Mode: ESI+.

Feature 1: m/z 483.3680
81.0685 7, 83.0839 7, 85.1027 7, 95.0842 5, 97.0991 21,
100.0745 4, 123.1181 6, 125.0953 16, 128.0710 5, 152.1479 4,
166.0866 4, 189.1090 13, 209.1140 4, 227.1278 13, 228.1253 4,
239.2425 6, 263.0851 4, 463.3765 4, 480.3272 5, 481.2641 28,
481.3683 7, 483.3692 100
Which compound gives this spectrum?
Low-mass fragments fit 95.0842 C7H11+, 83.0839 C6H11+, 81.0685 C6H9+. No formula scored well. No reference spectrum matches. Retention time: 390 s.

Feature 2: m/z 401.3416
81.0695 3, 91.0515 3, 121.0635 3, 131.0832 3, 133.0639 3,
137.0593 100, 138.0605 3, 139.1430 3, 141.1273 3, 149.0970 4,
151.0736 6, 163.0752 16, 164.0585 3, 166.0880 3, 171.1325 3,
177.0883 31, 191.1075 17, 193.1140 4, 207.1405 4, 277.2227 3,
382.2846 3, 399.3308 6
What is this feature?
Tentative composition C27H45O2+. This scan alone may not settle the call. (p = 0.82). Retention time: 381 s.
Peak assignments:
  151.0736 C9H11O2+
  137.0593 C8H9O2+
Chance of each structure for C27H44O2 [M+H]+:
  alfacalcidol, C=C1C(=CC=C2CCCC3(C)C2CCC3C(C)CCCC(C)C)CC(O)CC1O: 24%
  cholesta-5,7-dien-3beta,25-diol, CC(CCCC(C)(C)O)C1CCC2C3=CC=C4CC(O)CCC4(C)C3CCC21C: 5%
  25-Hydroxytachysterol 3, CC1=C(C=CC2=CCCC3(C)C2CCC3C(C)CCCC(C)(C)O)CC(O)CC1: 4%
  none of these: 67%

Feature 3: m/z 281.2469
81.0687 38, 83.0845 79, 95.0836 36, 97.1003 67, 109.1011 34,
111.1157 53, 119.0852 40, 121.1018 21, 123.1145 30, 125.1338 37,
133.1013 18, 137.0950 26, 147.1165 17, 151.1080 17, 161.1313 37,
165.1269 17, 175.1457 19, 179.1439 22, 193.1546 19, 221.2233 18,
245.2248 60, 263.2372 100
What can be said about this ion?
Composition C18H33O2+; not identified further. Likely class: Fatty Acyls. (p = 1.00). Retention time: 369 s.
Peak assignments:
  245.2248 C18H29+ loss of 2 H2O
  221.2233 C16H29+ loss of C2H4O2
  165.1269 C11H17O+ loss of C7H16O
  147.1165 C11H15+ loss of C7H18O2
  137.0950 C9H13O+ loss of C9H20O
  119.0852 C9H11+ loss of C9H22O2
  111.1157 C8H15+ loss of C10H18O2
  109.1011 C8H13+ loss of C10H20O2
  97.1003 C7H13+ loss of C11H20O2
  83.0845 C6H11+ loss of C12H22O2
  81.0687 C6H9+

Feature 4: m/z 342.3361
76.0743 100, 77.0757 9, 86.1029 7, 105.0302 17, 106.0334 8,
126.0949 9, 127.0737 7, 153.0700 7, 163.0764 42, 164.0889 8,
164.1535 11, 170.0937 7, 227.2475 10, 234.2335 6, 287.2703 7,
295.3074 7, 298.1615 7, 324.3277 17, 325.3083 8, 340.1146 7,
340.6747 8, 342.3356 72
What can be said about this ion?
C21H44NO2+; most likely C21H43NO2 as [M+H]+. No structure assigned. (p = 0.78). Retention time: 379 s.
Peak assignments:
  342.3356 precursor
  325.3083 C21H41O2+ loss of NH3
  127.0737 C7H11O2+
  76.0743 C3H10NO+

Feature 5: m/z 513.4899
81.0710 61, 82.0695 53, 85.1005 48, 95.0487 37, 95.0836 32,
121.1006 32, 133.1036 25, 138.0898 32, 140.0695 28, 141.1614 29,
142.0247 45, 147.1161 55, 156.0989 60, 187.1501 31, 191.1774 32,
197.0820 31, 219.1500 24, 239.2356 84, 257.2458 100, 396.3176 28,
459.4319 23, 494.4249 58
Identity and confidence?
Composition C32H65O4+; not identified further. This scan alone may not settle the call. Retention time: 396 s.

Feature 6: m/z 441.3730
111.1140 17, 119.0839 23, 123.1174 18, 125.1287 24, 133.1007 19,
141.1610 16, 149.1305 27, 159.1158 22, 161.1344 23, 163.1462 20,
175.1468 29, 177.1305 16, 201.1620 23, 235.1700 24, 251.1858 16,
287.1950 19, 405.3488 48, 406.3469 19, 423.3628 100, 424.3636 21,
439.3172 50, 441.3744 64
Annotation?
Neutral losses: 2 H2O to 405.3488. Low-mass fragments fit 163.1462 C12H19+, 159.1158 C12H15+, 149.1305 C11H17+, 133.1007 C10H13+, 119.0839 C9H11+. No formula scored well. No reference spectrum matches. Retention time: 372 s.

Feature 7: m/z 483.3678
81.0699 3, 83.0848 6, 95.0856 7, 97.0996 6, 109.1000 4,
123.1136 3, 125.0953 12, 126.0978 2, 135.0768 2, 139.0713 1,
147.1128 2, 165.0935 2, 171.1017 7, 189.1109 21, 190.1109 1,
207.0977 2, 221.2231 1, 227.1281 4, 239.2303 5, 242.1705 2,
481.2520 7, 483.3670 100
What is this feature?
Low-mass fragments fit 109.1000 C8H13+, 97.0996 C7H13+, 95.0856 C7H11+, 83.0848 C6H11+, 81.0699 C6H9+. No formula scored well. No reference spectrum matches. Retention time: 389 s.

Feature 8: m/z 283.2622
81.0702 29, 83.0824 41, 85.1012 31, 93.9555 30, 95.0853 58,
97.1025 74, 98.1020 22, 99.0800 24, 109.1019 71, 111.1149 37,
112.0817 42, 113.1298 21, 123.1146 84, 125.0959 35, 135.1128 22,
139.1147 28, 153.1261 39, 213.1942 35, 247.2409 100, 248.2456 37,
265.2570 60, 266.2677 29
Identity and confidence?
Composition C18H35O2+; not identified further. Some main peaks are unassigned, so the spectrum may be mixed. Retention time: 394 s.

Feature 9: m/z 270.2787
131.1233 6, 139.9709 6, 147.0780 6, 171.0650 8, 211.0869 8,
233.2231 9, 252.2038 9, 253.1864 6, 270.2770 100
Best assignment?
Tentative composition C17H36NO+. This scan alone may not settle the call. Retention time: 375 s.

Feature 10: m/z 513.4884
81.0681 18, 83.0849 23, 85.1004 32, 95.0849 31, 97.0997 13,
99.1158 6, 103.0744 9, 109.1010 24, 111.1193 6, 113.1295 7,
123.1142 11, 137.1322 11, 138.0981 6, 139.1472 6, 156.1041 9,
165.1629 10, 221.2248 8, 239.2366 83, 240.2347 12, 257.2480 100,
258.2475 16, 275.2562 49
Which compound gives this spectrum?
Composition C32H65O4+; not identified further. Retention time: 394 s.

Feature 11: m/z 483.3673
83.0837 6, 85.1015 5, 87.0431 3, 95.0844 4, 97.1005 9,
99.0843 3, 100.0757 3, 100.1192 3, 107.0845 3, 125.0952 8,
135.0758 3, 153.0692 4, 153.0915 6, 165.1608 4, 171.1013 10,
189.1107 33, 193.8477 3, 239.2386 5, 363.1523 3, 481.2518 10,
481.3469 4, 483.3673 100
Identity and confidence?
Low-mass fragments fit 107.0845 C8H11+, 100.0757 C5H10NO+, 97.1005 C7H13+, 95.0844 C7H11+, 87.0431 C4H7O2+, 85.1015 C6H13+. Candidate ion formulas, none certain: C28H51O6+ 0.42. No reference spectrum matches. Retention time: 388 s.

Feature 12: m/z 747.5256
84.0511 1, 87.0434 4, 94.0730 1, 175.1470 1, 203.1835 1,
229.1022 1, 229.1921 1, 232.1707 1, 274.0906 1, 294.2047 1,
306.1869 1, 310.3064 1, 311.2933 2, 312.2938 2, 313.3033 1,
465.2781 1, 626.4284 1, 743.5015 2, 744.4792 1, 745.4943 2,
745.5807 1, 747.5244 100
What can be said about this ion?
Low-mass fragments fit 87.0434 C4H7O2+. No formula scored well. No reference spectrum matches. Retention time: 376 s.

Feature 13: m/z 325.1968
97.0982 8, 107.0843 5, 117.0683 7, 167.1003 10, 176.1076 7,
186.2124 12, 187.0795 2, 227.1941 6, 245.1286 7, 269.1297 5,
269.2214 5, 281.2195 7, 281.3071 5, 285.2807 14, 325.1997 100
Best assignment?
Low-mass fragments fit 117.0683 C9H9+, 107.0843 C8H11+. No formula scored well. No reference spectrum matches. Retention time: 377 s.

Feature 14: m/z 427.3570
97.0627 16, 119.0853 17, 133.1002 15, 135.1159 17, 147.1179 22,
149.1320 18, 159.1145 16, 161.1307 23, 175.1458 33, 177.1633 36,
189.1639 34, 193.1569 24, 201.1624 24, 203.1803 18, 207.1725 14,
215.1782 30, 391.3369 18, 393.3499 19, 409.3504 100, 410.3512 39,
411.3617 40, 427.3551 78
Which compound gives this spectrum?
C29H47O2+; most likely C29H46O2 as [M+H]+. No structure assigned. (p = 0.84). Retention time: 380 s.
Peak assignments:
  427.3551 precursor
  215.1782 C16H23+
  207.1725 C14H23O+
  201.1624 C15H21+
  193.1569 C13H21O+
  177.1633 C13H21+
  175.1458 C13H19+
  161.1307 C12H17+
  159.1145 C12H15+
  149.1320 C11H17+
  135.1159 C10H15+
  133.1002 C10H13+
  119.0853 C9H11+

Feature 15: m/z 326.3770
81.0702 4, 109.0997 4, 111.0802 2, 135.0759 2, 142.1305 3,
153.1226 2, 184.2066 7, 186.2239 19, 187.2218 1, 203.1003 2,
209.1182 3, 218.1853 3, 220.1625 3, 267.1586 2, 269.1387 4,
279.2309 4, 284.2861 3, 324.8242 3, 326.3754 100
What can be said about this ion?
Tentative composition C22H48N+. Retention time: 371 s.

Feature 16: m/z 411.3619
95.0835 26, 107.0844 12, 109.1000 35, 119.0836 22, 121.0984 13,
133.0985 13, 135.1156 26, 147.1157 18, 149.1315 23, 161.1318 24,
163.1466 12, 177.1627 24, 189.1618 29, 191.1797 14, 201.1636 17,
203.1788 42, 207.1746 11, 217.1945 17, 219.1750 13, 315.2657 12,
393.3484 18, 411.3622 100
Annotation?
Neutral losses: H2O to 393.3484. Candidate ion formulas, none certain: C29H47O+ 0.89. Under C29H47O+: fragment formulas: 393.3484 C29H45+, 315.2657 C22H35O+, 217.1945 C16H25+, 203.1788 C15H23+, 189.1618 C14H21+, 177.1627 C13H21+, 163.1466 C12H19+, 161.1318 C12H17+, 149.1315 C11H17+, 147.1157 C11H15+, 135.1156 C10H15+, 119.0836 C9H11+, 109.1000 C8H13+, 107.0844 C8H11+. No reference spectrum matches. Retention time: 383 s.

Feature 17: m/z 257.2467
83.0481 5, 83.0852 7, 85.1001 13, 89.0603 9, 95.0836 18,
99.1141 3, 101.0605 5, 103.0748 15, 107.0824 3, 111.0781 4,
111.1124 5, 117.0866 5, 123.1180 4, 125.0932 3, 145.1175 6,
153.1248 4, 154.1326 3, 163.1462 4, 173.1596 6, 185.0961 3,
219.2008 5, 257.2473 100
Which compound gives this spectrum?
Composition C16H33O2+; not identified further. This scan alone may not settle the call. Retention time: 392 s.

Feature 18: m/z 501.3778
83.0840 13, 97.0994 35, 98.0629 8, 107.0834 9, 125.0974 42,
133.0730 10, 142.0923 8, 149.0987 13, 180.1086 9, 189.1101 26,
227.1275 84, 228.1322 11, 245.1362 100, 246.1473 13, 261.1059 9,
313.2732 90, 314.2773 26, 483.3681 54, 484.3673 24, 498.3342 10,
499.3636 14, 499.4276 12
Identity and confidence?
Low-mass fragments fit 97.0994 C7H13+, 83.0840 C6H11+. Candidate ion formulas, none certain: C29H49N4O3+ 0.16. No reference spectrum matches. Retention time: 384 s.

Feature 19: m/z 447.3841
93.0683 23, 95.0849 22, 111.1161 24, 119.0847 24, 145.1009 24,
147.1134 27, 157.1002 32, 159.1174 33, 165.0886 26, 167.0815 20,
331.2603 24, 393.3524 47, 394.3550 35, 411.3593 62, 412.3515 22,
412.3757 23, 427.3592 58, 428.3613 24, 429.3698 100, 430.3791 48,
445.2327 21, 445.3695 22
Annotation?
Composition C29H51O3+; not identified further. This scan alone may not settle the call. (p = 0.94). Retention time: 381 s.
Peak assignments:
  430.3791 C29H50O2+•
  429.3698 C29H49O2+ loss of H2O
  411.3593 C29H47O+ loss of 2 H2O
  394.3550 C29H46+•
  331.2603 C22H35O2+ loss of C7H16O
  165.0886 C10H13O2+
  157.1002 C12H13+
  145.1009 C11H13+
  119.0847 C9H11+
  111.1161 C8H15+
  95.0849 C7H11+
  93.0683 C7H9+
Chance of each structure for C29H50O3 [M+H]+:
  3,7,16-Trihydroxystigmast-5-ene, CCC(CCC(C)C1C(O)CC2C3C(O)C=C4CC(O)CCC4(C)C3CCC21C)C(C)C: 11%
  CCC(CCC(C)C1CCC2C3CC(=O)C4(O)CC(O)CCC4(C)C3CCC12C)C(C)C: 3%
  none of these: 86%

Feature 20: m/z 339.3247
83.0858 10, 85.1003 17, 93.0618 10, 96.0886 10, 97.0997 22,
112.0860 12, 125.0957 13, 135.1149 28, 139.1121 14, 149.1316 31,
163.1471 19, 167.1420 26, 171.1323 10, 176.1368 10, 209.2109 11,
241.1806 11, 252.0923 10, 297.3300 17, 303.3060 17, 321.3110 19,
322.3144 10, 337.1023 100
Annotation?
Composition C22H43O2+; not identified further. Retention time: 383 s.

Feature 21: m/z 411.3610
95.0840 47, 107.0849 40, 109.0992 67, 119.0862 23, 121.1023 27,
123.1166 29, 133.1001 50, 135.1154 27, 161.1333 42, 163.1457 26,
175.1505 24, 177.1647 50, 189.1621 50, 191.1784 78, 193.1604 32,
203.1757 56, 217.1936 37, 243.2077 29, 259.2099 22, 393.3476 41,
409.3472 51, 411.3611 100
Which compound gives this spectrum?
C29H47O+; most likely C29H46O as [M+H]+. No structure assigned. Retention time: 382 s.

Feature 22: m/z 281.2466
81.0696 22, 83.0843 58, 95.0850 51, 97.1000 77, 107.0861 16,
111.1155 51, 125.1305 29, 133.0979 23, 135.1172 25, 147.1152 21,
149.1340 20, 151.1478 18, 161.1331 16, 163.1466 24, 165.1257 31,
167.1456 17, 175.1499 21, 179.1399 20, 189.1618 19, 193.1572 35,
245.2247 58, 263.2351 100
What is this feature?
C18H33O2+; most likely C18H32O2 as [M+H]+. No structure assigned. Likely class: Fatty Acyls. (p = 0.83). Retention time: 368 s.
Peak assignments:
  263.2351 C18H31O+ loss of H2O
  245.2247 C18H29+ loss of 2 H2O
  193.1572 C13H21O+ loss of C5H12O
  165.1257 C11H17O+ loss of C7H16O
  163.1466 C12H19+ loss of C6H14O2
  151.1478 C11H19+ loss of C7H14O2
  147.1152 C11H15+ loss of C7H18O2
  125.1305 C9H17+ loss of C9H16O2
  111.1155 C8H15+ loss of C10H18O2
  97.1000 C7H13+ loss of C11H20O2
  95.0850 C7H11+ loss of C11H22O2
  83.0843 C6H11+ loss of C12H22O2
  81.0696 C6H9+

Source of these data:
Species: Homo sapiens
Instrument: maXis
Study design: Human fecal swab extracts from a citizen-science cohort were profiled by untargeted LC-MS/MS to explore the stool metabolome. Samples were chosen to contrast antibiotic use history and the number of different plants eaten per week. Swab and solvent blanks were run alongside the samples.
Material: feces (swab extract)
Extract: 90% ethanol
Dataset: AMG 500 09202016
MassIVE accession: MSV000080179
